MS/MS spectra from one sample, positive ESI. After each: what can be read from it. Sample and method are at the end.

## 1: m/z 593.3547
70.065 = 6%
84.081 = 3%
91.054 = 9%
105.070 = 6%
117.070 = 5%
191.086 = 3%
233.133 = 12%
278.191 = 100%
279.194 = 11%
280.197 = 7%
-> Fragments with one fitting formula: 117.070 C9H9+, 105.070 C8H9+, 91.054 C7H7+, 70.065 C4H8N+. Candidate ion formulas, none certain: C30H49N4O8+, score 0.23. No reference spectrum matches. RT = 6.9 min

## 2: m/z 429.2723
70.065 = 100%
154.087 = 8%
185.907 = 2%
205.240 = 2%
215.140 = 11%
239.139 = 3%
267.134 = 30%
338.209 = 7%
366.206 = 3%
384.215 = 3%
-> Ion formula probably C20H37N4O6+. RT = 6.9 min.
Peak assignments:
  m/z 267.134 C13H19N2O4+
  m/z 215.140 C10H19N2O3+
  m/z 154.087 C8H12NO2+
  m/z 70.065 C4H8N+

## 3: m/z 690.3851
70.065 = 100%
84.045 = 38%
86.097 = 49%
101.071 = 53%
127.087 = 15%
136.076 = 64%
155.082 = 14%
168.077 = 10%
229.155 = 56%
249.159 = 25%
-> Fragments with one fitting formula: 155.082 C7H11N2O2+, 136.076 C8H10NO+, 127.087 C6H11N2O+, 101.071 C4H9N2O+, 86.097 C5H12N+, 84.045 C4H6NO+, 70.065 C4H8N+. Possible markers: 136.076 (tyrosine immonium), 86.097 (leucine or isoleucine immonium), 84.045 (glutamate or glutamine fragment). No formula scored well. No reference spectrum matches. RT = 4.6 min

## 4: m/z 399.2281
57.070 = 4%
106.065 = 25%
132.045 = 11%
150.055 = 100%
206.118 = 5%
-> Tentatively CCCCOC(=O)Nc1ccc(Cc2ccc(NC(=O)OCCCC)cc2)cc1 or a related isomer (C23H30N2O4, [M+H]+). RT = 11.4 min.
Peak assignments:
  m/z 206.118 C12H16NO2+
  m/z 150.055 C8H8NO2+
  m/z 132.045 C8H6NO+
  m/z 106.065 C7H8N+
Structure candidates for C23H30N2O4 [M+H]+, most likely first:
  CCCCOC(=O)Nc1ccc(Cc2ccc(NC(=O)OCCCC)cc2)cc1 20%
  CC(C)COC(=O)Nc1ccc(Cc2ccc(NC(=O)OCC(C)C)cc2)cc1 19%
  other 61%

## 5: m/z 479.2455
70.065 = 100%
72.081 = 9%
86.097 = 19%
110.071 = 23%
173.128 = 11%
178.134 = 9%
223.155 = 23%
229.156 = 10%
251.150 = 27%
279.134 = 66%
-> Fragments with one fitting formula: 110.071 C5H8N3+, 86.097 C5H12N+, 72.081 C4H10N+, 70.065 C4H8N+. Possible markers: 110.071 (histidine immonium), 86.097 (leucine or isoleucine immonium), 70.065 (proline immonium). No formula scored well. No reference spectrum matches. RT = 3.0 min

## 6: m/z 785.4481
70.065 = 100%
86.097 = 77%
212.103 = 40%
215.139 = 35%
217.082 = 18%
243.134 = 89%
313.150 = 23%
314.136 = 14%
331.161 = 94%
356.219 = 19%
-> Fragments with one fitting formula: 86.097 C5H12N+, 70.065 C4H8N+. Possible markers: 86.097 (leucine or isoleucine immonium), 70.065 (proline immonium). No formula scored well. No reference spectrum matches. RT = 4.7 min

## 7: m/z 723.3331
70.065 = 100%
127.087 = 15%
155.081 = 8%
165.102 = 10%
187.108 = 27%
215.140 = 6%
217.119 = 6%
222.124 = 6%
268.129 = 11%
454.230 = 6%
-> Fragments with one fitting formula: 165.102 C9H13N2O+, 155.081 C7H11N2O2+, 127.087 C6H11N2O+, 70.065 C4H8N+. Possible markers: 70.065 (proline immonium). No formula scored well. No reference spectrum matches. RT = 3.2 min

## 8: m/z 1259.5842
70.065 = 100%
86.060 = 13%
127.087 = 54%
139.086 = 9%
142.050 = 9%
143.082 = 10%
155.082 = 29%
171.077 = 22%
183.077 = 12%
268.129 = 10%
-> Fragments with one fitting formula: 171.077 C7H11N2O3+, 155.082 C7H11N2O2+, 143.082 C6H11N2O2+, 142.050 C6H8NO3+, 127.087 C6H11N2O+, 86.060 C4H8NO+, 70.065 C4H8N+. Possible markers: 70.065 (proline immonium). No formula scored well. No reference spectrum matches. RT = 4.0 min

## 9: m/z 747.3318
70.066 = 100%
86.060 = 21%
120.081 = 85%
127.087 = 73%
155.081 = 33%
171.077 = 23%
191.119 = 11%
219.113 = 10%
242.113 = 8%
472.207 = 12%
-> Fragments with one fitting formula: 171.077 C7H11N2O3+, 155.081 C7H11N2O2+, 127.087 C6H11N2O+, 120.081 C8H10N+, 86.060 C4H8NO+, 70.066 C4H8N+. Possible markers: 120.081 (phenylalanine immonium), 70.066 (proline immonium). No formula scored well. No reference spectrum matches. RT = 3.1 min

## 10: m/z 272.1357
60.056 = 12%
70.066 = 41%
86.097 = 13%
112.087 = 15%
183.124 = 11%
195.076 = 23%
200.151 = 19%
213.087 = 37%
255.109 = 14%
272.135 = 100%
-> Ion formula probably C10H18N5O4+. RT = 2.8 min.
Peak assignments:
  m/z 272.135 C10H18N5O4+ precursor
  m/z 255.109 C10H15N4O4+ (NH3 lost)
  m/z 213.087 C9H13N2O4+ (CH5N3 lost)
  m/z 200.151 C8H18N5O+ (C2O3 lost)
  m/z 195.076 C9H11N2O3+ (CH7N3O lost)
  m/z 183.124 C8H15N4O+ (C2H3NO3 lost)
  m/z 112.087 C5H10N3+
  m/z 86.097 C5H12N+
  m/z 70.066 C4H8N+

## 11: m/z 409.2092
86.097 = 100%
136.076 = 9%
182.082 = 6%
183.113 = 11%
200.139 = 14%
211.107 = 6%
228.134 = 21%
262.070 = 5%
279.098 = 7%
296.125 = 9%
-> Tentatively Ile-Asn-Tyr, CCC(C)C(N)C(=O)NC(CC(N)=O)C(=O)NC(Cc1ccc(O)cc1)C(=O)O or a related isomer (C19H28N4O6, [M+H]+). RT = 2.2 min.
Peak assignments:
  m/z 296.125 C13H18N3O5+
  m/z 279.098 C13H15N2O5+
  m/z 262.070 C13H12NO5+
  m/z 228.134 C10H18N3O3+
  m/z 200.139 C9H18N3O2+
  m/z 183.113 C9H15N2O2+
  m/z 182.082 C9H12NO3+
  m/z 136.076 C8H10NO+
  m/z 86.097 C5H12N+
Structure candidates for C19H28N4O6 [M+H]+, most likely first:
  Ile-Asn-Tyr, CCC(C)C(N)C(=O)NC(CC(N)=O)C(=O)NC(Cc1ccc(O)cc1)C(=O)O 16%
  Leu-Asn-Tyr, CC(C)CC(N)C(=O)NC(CC(N)=O)C(=O)NC(Cc1ccc(O)cc1)C(=O)O 14%
  other 70%

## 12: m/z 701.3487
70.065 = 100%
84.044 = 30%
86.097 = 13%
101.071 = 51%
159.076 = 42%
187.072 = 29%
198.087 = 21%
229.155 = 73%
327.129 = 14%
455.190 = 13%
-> Tentatively CC(C)CC(NC(=O)C1CCCN1C(=O)C(C)NC(=O)C(CO)NC(=O)C(CCC(N)=O)NC(=O)C(C)NC(=O)C(N)CC(=O)O)C(=O)O or a related isomer (C29H48N8O12, [M+H]+). Likely class: Polypeptides. RT = 3.1 min.
Peak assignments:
  m/z 229.155 C11H21N2O3+
  m/z 198.087 C8H12N3O3+
  m/z 187.072 C7H11N2O4+
  m/z 159.076 C6H11N2O3+
  m/z 101.071 C4H9N2O+
  m/z 86.097 C5H12N+
  m/z 84.044 C4H6NO+
  m/z 70.065 C4H8N+

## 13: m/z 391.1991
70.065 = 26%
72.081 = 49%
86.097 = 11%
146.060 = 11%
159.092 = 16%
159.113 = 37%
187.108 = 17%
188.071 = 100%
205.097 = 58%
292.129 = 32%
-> Tentatively CC(C)C(NC(=O)C(N)CO)C(=O)NC(Cc1c[nH]c2ccccc12)C(=O)O or a related isomer (C19H26N4O5, [M+H]+). RT = 4.0 min.
Peak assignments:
  m/z 292.129 C14H18N3O4+ (C5H9NO lost)
  m/z 205.097 C11H13N2O2+
  m/z 188.071 C11H10NO2+
  m/z 187.108 C8H15N2O3+
  m/z 159.113 C7H15N2O2+
  m/z 159.092 C10H11N2+
  m/z 146.060 C9H8NO+
  m/z 86.097 C5H12N+
  m/z 72.081 C4H10N+
  m/z 70.065 C4H8N+
Structure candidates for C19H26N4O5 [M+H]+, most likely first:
  CC(C)C(N)C(=O)NC(CO)C(=O)NC(Cc1c[nH]c2ccccc12)C(=O)O 21%
  CC(C)C(NC(=O)C(N)CO)C(=O)NC(Cc1c[nH]c2ccccc12)C(=O)O 3%
  other 76%

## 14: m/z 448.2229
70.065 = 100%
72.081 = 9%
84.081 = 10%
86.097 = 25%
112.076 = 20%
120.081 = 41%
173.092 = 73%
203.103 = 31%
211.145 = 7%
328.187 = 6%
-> Candidate ion formulas, none certain: C26H30N3O4+, score 0.60. The first would be C26H29N3O4 as [M+H]+. Assuming C26H30N3O4+: peaks explained: 211.145 C11H19N2O2+, 203.103 C8H15N2O4+, 173.092 C7H13N2O3+, 120.081 C8H10N+, 112.076 C6H10NO+, 86.097 C5H12N+, 84.081 C5H10N+, 72.081 C4H10N+, 70.065 C4H8N+. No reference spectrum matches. RT = 3.0 min

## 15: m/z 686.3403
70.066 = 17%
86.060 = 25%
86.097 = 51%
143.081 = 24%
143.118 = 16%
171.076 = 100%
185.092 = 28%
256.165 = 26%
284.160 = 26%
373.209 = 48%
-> Fragments with one fitting formula: 171.076 C7H11N2O3+, 143.118 C7H15N2O+, 143.081 C6H11N2O2+, 86.097 C5H12N+, 86.060 C4H8NO+, 70.066 C4H8N+. Possible markers: 86.097 (leucine or isoleucine immonium), 70.066 (proline immonium). No formula scored well. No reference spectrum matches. RT = 2.2 min

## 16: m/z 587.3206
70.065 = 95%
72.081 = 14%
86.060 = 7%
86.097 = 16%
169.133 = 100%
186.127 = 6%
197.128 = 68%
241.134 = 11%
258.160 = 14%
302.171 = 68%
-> Ion formula probably C29H43N6O7+. This spectrum alone may not be enough to confirm it. RT = 4.3 min.
Peak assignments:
  m/z 302.171 C13H24N3O5+
  m/z 258.160 C15H20N3O+
  m/z 241.134 C15H17N2O+
  m/z 197.128 C10H17N2O2+
  m/z 186.127 C13H16N+
  m/z 169.133 C9H17N2O+
  m/z 86.097 C5H12N+
  m/z 86.060 C4H8NO+
  m/z 72.081 C4H10N+
  m/z 70.065 C4H8N+

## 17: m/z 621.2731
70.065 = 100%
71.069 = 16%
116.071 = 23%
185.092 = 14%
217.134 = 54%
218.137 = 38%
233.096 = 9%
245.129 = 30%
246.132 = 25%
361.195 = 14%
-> Fragments with one fitting formula: 116.071 C5H10NO2+, 70.065 C4H8N+. Possible markers: 70.065 (proline immonium). No formula scored well. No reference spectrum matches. RT = 5.2 min

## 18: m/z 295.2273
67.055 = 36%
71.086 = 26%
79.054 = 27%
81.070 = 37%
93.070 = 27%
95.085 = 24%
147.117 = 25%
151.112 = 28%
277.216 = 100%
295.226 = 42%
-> Likely formula C18H30O3 ([M+H]+, ion C18H31O3+). RT = 8.1 min.
Peak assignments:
  m/z 295.226 C18H31O3+ precursor
  m/z 277.216 C18H29O2+ (H2O lost)
  m/z 151.112 C10H15O+
  m/z 147.117 C11H15+
  m/z 95.085 C7H11+
  m/z 93.070 C7H9+
  m/z 81.070 C6H9+
  m/z 79.054 C6H7+
  m/z 71.086 C5H11+
  m/z 67.055 C5H7+

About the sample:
Acquired on: Q Exactive
Preparation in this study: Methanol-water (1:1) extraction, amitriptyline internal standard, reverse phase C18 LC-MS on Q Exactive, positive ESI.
Run type: medium control
Extract: methanol-water (1:1)
Medium: diluted BHI
Time: 12 h
Setting: anaerobic
Method: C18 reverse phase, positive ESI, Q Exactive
Treatment: none (BHI only)
Dataset: Bacteroides thetaiotaomicron
Keywords: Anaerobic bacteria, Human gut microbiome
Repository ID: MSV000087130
